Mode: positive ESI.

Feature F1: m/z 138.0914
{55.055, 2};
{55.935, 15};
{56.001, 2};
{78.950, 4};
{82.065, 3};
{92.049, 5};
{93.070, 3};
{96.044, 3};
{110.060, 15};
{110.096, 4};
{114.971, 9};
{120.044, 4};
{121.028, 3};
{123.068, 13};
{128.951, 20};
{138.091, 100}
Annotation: Ion formula C8H12NO+; adduct and structure open. tR 2.5 min.

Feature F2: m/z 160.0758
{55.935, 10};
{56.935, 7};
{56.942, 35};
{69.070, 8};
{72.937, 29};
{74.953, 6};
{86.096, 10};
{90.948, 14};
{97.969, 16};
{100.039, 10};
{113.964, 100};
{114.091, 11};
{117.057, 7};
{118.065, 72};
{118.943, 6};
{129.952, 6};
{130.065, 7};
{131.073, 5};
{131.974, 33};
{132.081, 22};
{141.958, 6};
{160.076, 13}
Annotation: Likely Indole-3-acetaldehyde, O=CCc1c[nH]c2ccccc12 (C10H9NO, [M+H]+). Much of the strong signal is not assigned to this ion. tR 2.5 min.

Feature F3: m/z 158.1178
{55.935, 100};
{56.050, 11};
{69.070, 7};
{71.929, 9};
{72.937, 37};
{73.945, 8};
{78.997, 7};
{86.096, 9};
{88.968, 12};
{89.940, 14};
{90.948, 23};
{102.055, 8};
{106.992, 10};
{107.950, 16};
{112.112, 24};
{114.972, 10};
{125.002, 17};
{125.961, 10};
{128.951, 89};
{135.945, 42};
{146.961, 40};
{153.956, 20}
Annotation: Ion formula C8H16NO2+; adduct and structure open. A better scan would help confirm this. Much of the strong signal is not assigned to this ion. tR 2.5 min.

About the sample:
Mass spectrometer: Q Exactive
This injection: run type: blank
Project: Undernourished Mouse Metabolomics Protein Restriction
